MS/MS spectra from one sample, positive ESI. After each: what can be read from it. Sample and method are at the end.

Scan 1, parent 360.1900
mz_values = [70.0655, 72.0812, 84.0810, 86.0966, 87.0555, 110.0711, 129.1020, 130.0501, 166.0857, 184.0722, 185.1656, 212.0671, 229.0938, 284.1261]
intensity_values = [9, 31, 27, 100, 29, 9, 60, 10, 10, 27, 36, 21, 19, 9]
annotation = ["C4H8N+", "C4H10N+", "C5H10N+", "C5H12N+", "C3H7N2O+", "C5H8N3+", "C6H13N2O+", "C5H8NO3+", "C9H12NO2+ (loss of C5H14N4O4)", "C7H10N3O3+ (loss of C7H16N2O3)", "C10H21N2O+ (loss of C4H5N3O5)", "C8H10N3O4+ (loss of C6H16N2O2)", "C8H13N4O4+ (loss of C6H13NO2)", ""]
-> [M+H]+ of C14H25N5O6; a weak lead is Asn-Asn-Ile, CCC(C)C(NC(=O)C(CC(N)=O)NC(=O)C(N)CC(N)=O)C(=O)O or something close to it. Likely class: Polypeptides. (p = 0.51). Retention time: 32 s.
Ranked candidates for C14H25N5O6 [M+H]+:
- Asn-Asn-Ile, CCC(C)C(NC(=O)C(CC(N)=O)NC(=O)C(N)CC(N)=O)C(=O)O 0.21
- Asn-Asn-Leu, CC(C)CC(NC(=O)C(CC(N)=O)NC(=O)C(N)CC(N)=O)C(=O)O 0.06
- not listed 0.73

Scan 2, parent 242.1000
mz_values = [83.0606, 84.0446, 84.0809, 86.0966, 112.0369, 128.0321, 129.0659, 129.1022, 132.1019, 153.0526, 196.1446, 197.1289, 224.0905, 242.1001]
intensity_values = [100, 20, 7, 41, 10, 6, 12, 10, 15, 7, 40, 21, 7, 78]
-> The ion is C9H17NNaO5+. Retention time: 32 s.

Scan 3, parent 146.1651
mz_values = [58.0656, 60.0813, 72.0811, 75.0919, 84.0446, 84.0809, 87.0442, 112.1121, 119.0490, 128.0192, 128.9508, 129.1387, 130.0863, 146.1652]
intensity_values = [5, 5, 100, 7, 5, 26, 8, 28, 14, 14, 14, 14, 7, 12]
annotation = ["C3H8N+ (loss of C4H12N2)", "C3H10N+ (loss of C4H10N2)", "C4H10N+ (loss of C3H10N2)", "C3H11N2+ (loss of C4H9N)", "", "", "", "", "", "", "", "C7H17N2+ (loss of NH3)", "", "precursor"]
-> Likely spermidine, NCCCCNCCCN (C7H19N3, [M+H]+). (p = 0.88). Retention time: 25 s.
Ranked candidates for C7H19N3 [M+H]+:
- spermidine, NCCCCNCCCN 0.88
- not listed 0.12

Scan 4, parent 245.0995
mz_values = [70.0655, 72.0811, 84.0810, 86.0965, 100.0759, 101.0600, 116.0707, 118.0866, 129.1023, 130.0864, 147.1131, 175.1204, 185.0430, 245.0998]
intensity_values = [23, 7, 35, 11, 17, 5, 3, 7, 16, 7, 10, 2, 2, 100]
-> Low-mass fragments fit 116.0707 C5H10NO2+, 101.0600 C5H9O2+, 100.0759 C5H10NO+, 86.0965 C5H12N+, 84.0810 C5H10N+, 72.0811 C4H10N+, 70.0655 C4H8N+. Retention time: 28 s.

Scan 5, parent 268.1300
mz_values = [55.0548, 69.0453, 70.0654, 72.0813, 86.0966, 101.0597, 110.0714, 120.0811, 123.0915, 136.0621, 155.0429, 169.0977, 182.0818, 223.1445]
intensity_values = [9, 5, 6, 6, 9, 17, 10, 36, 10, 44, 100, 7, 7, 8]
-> Low-mass fragments fit 123.0915 C7H11N2+, 120.0811 C8H10N+, 86.0966 C5H12N+, 72.0813 C4H10N+, 70.0654 C4H8N+, 69.0453 C3H5N2+, 55.0548 C4H7+. Retention time: 31 s.

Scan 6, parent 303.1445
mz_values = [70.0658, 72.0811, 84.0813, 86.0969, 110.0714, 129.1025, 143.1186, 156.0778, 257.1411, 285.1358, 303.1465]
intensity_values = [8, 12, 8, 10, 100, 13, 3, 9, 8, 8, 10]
annotation = ["C4H8N+", "C4H10N+", "C5H10N+", "C5H12N+", "C5H8N3+ (loss of C10H11NO3)", "C6H13N2O+ (loss of C9H6N2O2)", "", "", "C14H17N4O+ (loss of CH2O2)", "C15H17N4O2+ (loss of H2O)", "precursor"]
-> [M+H]+ of C15H18N4O3; a weak lead is Histidinyl-Phenylalanine, NC(Cc1cnc[nH]1)C(=O)NC(Cc1ccccc1)C(=O)O or something close to it. Likely class: Carboxylic acids and derivatives. (p = 0.52). Retention time: 25 s.
Ranked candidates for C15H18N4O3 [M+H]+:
- Histidinyl-Phenylalanine, NC(Cc1cnc[nH]1)C(=O)NC(Cc1ccccc1)C(=O)O 0.34
- Phe-his, NC(Cc1ccccc1)C(=O)NC(Cc1cnc[nH]1)C(=O)O 0.05
- not listed 0.61

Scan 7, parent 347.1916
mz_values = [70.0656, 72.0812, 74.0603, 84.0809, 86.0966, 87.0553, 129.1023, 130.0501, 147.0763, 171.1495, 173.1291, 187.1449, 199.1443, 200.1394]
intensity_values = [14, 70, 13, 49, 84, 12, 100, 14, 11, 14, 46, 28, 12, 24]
annotation = ["C4H8N+", "C4H10N+", "C3H8NO+", "C5H10N+", "C5H12N+", "C3H7N2O+", "C6H13N2O+", "C5H8NO3+", "C5H11N2O3+", "C9H19N2O+ (loss of C5H8N2O5)", "C8H17N2O2+ (loss of C6H10N2O4)", "C9H19N2O2+ (loss of C5H8N2O4)", "C10H19N2O2+ (loss of C4H8N2O4)", "C9H18N3O2+ (loss of C5H9NO4)"]
-> Best ion formula, uncertain: C14H27N4O6+. A better scan would help confirm this. (p = 0.72). Retention time: 26 s.
Ranked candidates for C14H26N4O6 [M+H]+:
- Ser-Gln-Ile, CCC(C)C(NC(=O)C(CCC(N)=O)NC(=O)C(N)CO)C(=O)O 0.08
- Gln-Ser-Ile, CCC(C)C(NC(=O)C(CO)NC(=O)C(N)CCC(N)=O)C(=O)O 0.03
- Ser-Gln-Leu, CC(C)CC(NC(=O)C(CCC(N)=O)NC(=O)C(N)CO)C(=O)O 0.03
- not listed 0.86

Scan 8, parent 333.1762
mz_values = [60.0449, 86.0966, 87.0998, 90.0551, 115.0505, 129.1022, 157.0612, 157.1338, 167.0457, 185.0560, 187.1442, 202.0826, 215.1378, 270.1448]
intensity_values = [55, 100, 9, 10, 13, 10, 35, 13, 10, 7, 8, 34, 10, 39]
annotation = ["C2H6NO+", "C5H12N+", "", "C3H8NO2+", "C4H7N2O2+", "C6H13N2O+", "C6H9N2O3+ (loss of C7H16N2O3)", "C8H17N2O+ (loss of C5H8N2O5)", "C7H7N2O3+ (loss of C6H18N2O3)", "C7H9N2O4+ (loss of C6H16N2O2)", "C9H19N2O2+ (loss of C4H6N2O4)", "C7H12N3O4+ (loss of C6H13NO2)", "", "C12H20N3O4+ (loss of CH5NO2)"]
-> [M+H]+ of C13H24N4O6; a weak lead is Leu-Asn-Ser, CC(C)CC(N)C(=O)NC(CC(N)=O)C(=O)NC(CO)C(=O)O or something close to it. (p = 0.50). Retention time: 32 s.

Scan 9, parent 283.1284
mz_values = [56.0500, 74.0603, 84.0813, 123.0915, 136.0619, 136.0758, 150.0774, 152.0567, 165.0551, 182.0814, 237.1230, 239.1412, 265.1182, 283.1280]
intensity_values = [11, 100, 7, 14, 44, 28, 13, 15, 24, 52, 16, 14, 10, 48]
annotation = ["C3H6N+", "C3H8NO+", "C5H10N+ (loss of C8H9NO5)", "C7H11N2+ (loss of C6H8O5)", "", "C8H10NO+ (loss of C5H9NO4)", "", "", "C9H9O3+ (loss of C4H10N2O2)", "C9H12NO3+ (loss of C4H7NO2)", "C12H17N2O3+ (loss of CH2O2)", "", "C13H17N2O4+ (loss of H2O)", "precursor"]
-> Likely Thr-Tyr, CC(O)C(N)C(=O)NC(Cc1ccc(O)cc1)C(=O)O or a close isomer (C13H18N2O5, [M+H]+). Likely class: Carboxylic acids and derivatives. (p = 0.76). Retention time: 26 s.
Ranked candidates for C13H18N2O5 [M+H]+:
- Thr-Tyr, CC(O)C(N)C(=O)NC(Cc1ccc(O)cc1)C(=O)O 0.76
- not listed 0.24

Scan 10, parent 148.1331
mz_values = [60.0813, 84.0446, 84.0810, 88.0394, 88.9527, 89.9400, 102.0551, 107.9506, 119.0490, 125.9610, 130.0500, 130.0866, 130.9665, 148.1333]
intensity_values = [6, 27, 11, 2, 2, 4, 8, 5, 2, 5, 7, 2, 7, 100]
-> Best ion formula, uncertain: C7H18NO2+. Retention time: 26 s.

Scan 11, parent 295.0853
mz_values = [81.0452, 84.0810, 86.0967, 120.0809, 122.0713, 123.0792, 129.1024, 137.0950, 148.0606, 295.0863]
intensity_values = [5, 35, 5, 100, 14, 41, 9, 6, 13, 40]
annotation = ["C4H5N2+", "C5H10N+", "", "C8H10N+ (loss of C4H5N3O3S)", "C6H8N3+ (loss of C6H7NO3S)", "C6H9N3+•", "", "", "", "precursor"]
-> Best ion formula, uncertain: C12H15N4O3S+. (p = 0.72). Retention time: 31 s.
Ranked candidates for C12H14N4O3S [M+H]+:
- Cc1ncc(Cn2c(C)c(CC(=O)O)sc2=O)c(N)n1 (in silico) 0.13
- not listed 0.87

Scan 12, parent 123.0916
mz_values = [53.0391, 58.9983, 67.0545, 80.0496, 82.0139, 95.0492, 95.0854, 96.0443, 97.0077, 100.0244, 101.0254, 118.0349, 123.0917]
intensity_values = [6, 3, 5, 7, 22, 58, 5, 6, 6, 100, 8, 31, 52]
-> Best ion formula, uncertain: C7H11N2+. A better scan would help confirm this. Much of the strong signal is not assigned to this ion. Retention time: 27 s.

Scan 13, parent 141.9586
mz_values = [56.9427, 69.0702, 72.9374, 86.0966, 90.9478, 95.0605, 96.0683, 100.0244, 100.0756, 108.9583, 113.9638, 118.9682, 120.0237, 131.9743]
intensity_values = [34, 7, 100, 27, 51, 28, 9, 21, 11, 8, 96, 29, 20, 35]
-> Reads as inorganic or metal-containing ion. (p = 0.80). Retention time: 31 s.

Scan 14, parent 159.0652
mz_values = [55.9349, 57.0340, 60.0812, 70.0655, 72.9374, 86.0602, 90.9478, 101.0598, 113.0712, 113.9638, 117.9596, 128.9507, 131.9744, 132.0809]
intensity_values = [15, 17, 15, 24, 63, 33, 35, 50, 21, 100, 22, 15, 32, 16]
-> Low-mass fragments fit 113.0712 C5H9N2O+, 86.0602 C4H8NO+, 57.0340 C3H5O+. Retention time: 28 s.

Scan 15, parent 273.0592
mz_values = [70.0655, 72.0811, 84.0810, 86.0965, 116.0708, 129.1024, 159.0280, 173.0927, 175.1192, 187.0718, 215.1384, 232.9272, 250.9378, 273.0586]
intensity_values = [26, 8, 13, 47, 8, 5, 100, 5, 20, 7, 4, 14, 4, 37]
annotation = ["C4H8N+", "", "", "", "", "", "C5H4N4NaO+ (loss of C5H6O3)", "", "", "", "", "", "", "precursor"]
-> Likely formula C10H10N4O4 ([M+Na]+, ion C10H10N4NaO4+). A better scan would help confirm this. (p = 0.74). Retention time: 31 s.
Ranked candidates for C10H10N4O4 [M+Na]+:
- O=c1[nH]cnc2c1ncn2C1OC(CO)C2OC21 0.07
- O=c1[nH]cnc2c1ncn2C1OC(CO)=CC1O 0.03
- not listed 0.90

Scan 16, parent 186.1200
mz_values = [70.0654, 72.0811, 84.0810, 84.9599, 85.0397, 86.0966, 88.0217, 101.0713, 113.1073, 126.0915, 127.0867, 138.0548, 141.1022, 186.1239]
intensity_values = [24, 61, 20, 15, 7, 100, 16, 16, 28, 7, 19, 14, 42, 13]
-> Low-mass fragments fit 113.1073 C6H13N2+, 86.0966 C5H12N+, 72.0811 C4H10N+. Retention time: 32 s.

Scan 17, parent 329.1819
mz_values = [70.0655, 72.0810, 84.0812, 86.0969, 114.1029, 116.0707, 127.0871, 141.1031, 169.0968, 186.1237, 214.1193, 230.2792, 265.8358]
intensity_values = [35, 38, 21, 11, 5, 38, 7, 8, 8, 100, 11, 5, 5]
annotation = ["C4H8N+", "C4H10N+", "C5H10N+", "C5H12N+", "C5H12N3+", "C5H10NO2+", "C6H11N2O+", "C7H13N2O+ (loss of C7H12N2O4)", "C8H13N2O2+ (loss of C6H12N2O3)", "C8H16N3O2+ (loss of C6H9NO3)", "C9H16N3O3+ (loss of C5H9NO2)", "", ""]
-> [M+H]+ of C14H24N4O5; a weak lead is Asn-Val-Pro, CC(C)C(NC(=O)C(N)CC(N)=O)C(=O)N1CCCC1C(=O)O or something close to it. Likely class: Carboxylic acids and derivatives. (p = 0.59). Retention time: 32 s.
Ranked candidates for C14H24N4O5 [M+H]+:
- Asn-Val-Pro, CC(C)C(NC(=O)C(N)CC(N)=O)C(=O)N1CCCC1C(=O)O 0.59
- not listed 0.41

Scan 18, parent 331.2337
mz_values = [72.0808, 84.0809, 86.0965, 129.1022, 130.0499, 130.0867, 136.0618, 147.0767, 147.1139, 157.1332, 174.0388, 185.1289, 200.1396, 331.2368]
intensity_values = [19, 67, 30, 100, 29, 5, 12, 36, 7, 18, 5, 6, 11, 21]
annotation = ["C4H10N+", "C5H10N+", "C5H12N+", "C6H13N2O+", "C5H8NO3+", "C6H12NO2+", "", "C5H11N2O3+ (loss of C10H20N2O)", "", "C8H17N2O+ (loss of C7H14N2O3)", "", "C9H17N2O2+ (loss of C6H14N2O2)", "C9H18N3O2+ (loss of C6H13NO2)", "precursor"]
-> [M+H]+ of C15H30N4O4; a weak lead is Lys-Ala-Leu, CC(C)CC(NC(=O)C(C)NC(=O)C(N)CCCCN)C(=O)O or something close to it. Likely class: Polypeptides. (p = 0.52). Retention time: 24 s.
Ranked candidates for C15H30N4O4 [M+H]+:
- Lys-Ala-Ile, CCC(C)C(NC(=O)C(C)NC(=O)C(N)CCCCN)C(=O)O 0.30
- Lys-Ala-Leu, CC(C)CC(NC(=O)C(C)NC(=O)C(N)CCCCN)C(=O)O 0.12
- Lys-Ile-Ala, CCC(C)C(NC(=O)C(N)CCCCN)C(=O)NC(C)C(=O)O 0.05
- not listed 0.53

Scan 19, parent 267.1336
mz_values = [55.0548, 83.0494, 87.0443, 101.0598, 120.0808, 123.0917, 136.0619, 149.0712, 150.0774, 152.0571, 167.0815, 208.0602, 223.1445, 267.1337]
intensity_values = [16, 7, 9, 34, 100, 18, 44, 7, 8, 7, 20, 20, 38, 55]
annotation = ["C4H7+", "C5H7O+ (loss of C8H12N2O3)", "C4H7O2+ (loss of C9H12N2O2)", "C5H9O2+ (loss of C8H10N2O2)", "C8H10N+ (loss of C5H9NO4)", "C7H11N2+ (loss of C6H8O4)", "", "C8H9N2O+ (loss of C5H10O3)", "", "", "C8H11N2O2+ (loss of C5H8O2)", "C10H10NO4+ (loss of C3H9N)", "C12H19N2O2+ (loss of CO2)", "precursor"]
-> Best ion formula, uncertain: C13H19N2O4+. This ion alone may not settle the call. (p = 0.83). Retention time: 27 s.

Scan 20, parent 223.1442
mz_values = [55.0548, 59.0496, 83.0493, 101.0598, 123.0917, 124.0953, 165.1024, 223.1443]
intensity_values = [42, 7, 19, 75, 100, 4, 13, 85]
annotation = ["C4H7+ (loss of C8H12N2O2)", "C3H7O+ (loss of C9H12N2O)", "C5H7O+ (loss of C7H12N2O)", "C5H9O2+ (loss of C7H10N2)", "C7H11N2+ (loss of C5H8O2)", "", "C9H13N2O+ (loss of C3H6O)", "precursor"]
-> Best ion formula, uncertain: C12H19N2O2+. (p = 0.84). Retention time: 29 s.

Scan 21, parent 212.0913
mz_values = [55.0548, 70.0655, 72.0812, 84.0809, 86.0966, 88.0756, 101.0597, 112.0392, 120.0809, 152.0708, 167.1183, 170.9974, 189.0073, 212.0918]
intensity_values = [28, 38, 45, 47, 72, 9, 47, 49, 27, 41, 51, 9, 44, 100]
annotation = ["C4H7+ (loss of C6H7NO4)", "C4H8N+ (loss of C6H6O4)", "C4H10N+ (loss of C6H4O4)", "C5H10N+ (loss of C5H4O4)", "", "C4H10NO+ (loss of C6H4O3)", "C5H9O2+ (loss of C5H5NO2)", "C5H6NO2+ (loss of C5H8O2)", "C8H10N+ (loss of C2H4O4)", "C8H10NO2+ (loss of C2H4O2)", "", "", "", "precursor"]
-> Likely formula C10H13NO4 ([M+H]+, ion C10H14NO4+). (p = 0.79). Retention time: 27 s.

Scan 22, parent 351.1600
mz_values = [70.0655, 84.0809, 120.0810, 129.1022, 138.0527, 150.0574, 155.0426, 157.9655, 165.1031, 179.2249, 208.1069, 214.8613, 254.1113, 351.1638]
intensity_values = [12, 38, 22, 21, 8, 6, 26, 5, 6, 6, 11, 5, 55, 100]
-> Low-mass fragments fit 120.0810 C8H10N+, 84.0809 C5H10N+, 70.0655 C4H8N+. Retention time: 31 s.

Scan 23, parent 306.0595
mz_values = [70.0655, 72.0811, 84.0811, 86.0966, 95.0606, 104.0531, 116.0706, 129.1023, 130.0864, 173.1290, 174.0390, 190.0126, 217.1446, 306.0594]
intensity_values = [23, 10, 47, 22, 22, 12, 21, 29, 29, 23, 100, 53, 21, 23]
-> Low-mass fragments fit 116.0706 C5H10NO2+, 95.0606 C5H7N2+, 86.0966 C5H12N+, 84.0811 C5H10N+, 72.0811 C4H10N+, 70.0655 C4H8N+. Candidate ion formulas, none certain: C8H13N5O6P+ 0.19. Retention time: 23 s.

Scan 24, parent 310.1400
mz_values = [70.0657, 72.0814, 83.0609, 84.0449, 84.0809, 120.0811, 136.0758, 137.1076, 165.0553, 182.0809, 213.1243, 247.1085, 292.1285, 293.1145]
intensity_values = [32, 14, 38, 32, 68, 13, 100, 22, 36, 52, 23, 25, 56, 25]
annotation = ["C4H8N+", "C4H10N+", "C4H7N2+", "C4H6NO+", "C5H10N+", "C8H10N+ (loss of C6H10N2O5)", "C8H10NO+ (loss of C6H10N2O4)", "C8H13N2+ (loss of C6H7NO5)", "C9H9O3+ (loss of C5H11N3O2)", "C9H12NO3+ (loss of C5H8N2O2)", "C10H17N2O3+ (loss of C4H3NO2)", "C13H15N2O3+ (loss of CH5NO2)", "C14H18N3O4+ (loss of H2O)", "C14H17N2O5+ (loss of NH3)"]
-> [M+H]+ of C14H19N3O5; a weak lead is Gln-Tyr, NC(=O)CCC(N)C(=O)NC(Cc1ccc(O)cc1)C(=O)O or something close to it. Likely class: Carboxylic acids and derivatives. (p = 0.55). Retention time: 27 s.
Ranked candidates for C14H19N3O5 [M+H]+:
- Gln-Tyr, NC(=O)CCC(N)C(=O)NC(Cc1ccc(O)cc1)C(=O)O 0.55
- not listed 0.45

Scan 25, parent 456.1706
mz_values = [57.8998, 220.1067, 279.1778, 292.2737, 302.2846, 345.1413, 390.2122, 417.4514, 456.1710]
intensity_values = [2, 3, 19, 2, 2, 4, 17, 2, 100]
annotation = ["", "C9H15N3NaO2+", "C12H24N4NaO2+ (loss of C5H7NO2S2)", "", "", "C14H25N4O2S2+ (loss of C3H6NNaO2)", "C17H29N5NaO4+ (loss of H2S2)", "", "precursor"]
-> Likely formula C17H31N5O4S2 ([M+Na]+, ion C17H31N5NaO4S2+). This ion alone may not settle the call. (p = 0.81). Retention time: 24 s.

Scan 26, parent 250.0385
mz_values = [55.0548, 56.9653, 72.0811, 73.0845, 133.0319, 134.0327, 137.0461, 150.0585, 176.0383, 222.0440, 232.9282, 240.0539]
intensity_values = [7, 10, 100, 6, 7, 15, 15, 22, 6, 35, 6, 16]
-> Neutral losses: CO to 222.0440. Low-mass fragments fit 72.0811 C4H10N+, 55.0548 C4H7+. Candidate ion formulas, none certain: C8H12NO6S+ 0.47. Retention time: 30 s.

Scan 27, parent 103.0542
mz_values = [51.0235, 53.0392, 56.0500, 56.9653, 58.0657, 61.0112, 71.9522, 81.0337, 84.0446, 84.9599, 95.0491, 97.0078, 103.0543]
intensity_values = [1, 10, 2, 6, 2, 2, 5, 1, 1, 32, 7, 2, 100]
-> The ion is C8H7+. A better scan would help confirm this. Retention time: 30 s.

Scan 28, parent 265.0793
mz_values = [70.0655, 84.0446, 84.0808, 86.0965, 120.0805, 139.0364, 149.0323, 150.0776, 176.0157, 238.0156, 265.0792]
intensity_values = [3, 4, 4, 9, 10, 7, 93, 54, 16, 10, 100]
annotation = ["", "", "C5H10N+ (loss of C5H4NNaO5)", "C5H12N+ (loss of C5H2NNaO5)", "C8H10N+ (loss of C2H4NNaO5)", "C5H8NaO3+ (loss of C5H6N2O2)", "C5H6N2NaO2+ (loss of C5H8O3)", "", "", "", "precursor"]
-> Likely Thymidine, Cc1cn(C2CC(O)C(CO)O2)c(=O)[nH]c1=O (C10H14N2O5, [M+Na]+). (p = 0.79). Retention time: 29 s.
Ranked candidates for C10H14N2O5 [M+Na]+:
- Thymidine, Cc1cn(C2CC(O)C(CO)O2)c(=O)[nH]c1=O 0.79
- not listed 0.21

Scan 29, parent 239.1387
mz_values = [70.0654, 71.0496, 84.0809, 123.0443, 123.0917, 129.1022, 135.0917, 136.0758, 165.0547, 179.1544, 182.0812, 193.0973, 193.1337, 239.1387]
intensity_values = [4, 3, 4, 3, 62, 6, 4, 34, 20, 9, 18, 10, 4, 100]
annotation = ["C4H8N+ (loss of C8H11NO3)", "C4H7O+ (loss of C8H12N2O2)", "C5H10N+ (loss of C7H9NO3)", "C7H7O2+ (loss of C5H12N2O)", "C7H11N2+ (loss of C5H8O3)", "C6H13N2O+ (loss of C6H6O2)", "C8H11N2+ (loss of C4H8O3)", "C8H10NO+ (loss of C4H9NO2)", "C9H9O3+ (loss of C3H10N2)", "", "C9H12NO3+ (loss of C3H7N)", "C10H13N2O2+ (loss of C2H6O)", "C11H17N2O+ (loss of CH2O2)", "precursor"]
-> [M+H]+ of C12H18N2O3; a weak lead is NCCCNC(Cc1ccc(O)cc1)C(=O)O or something close to it. (p = 0.50). Retention time: 26 s.
Ranked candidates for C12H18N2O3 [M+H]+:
- NCCCNC(Cc1ccc(O)cc1)C(=O)O 0.38
- not listed 0.62

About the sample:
Sample origin: Rattus norvegicus
Mass spectrometer: Q Exactive
Preparation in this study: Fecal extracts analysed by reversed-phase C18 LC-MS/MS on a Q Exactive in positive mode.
Run details: treatment: control diet; setting: normal light-dark cycle; material: feces
Project: ONR Primary - Rat - fecal
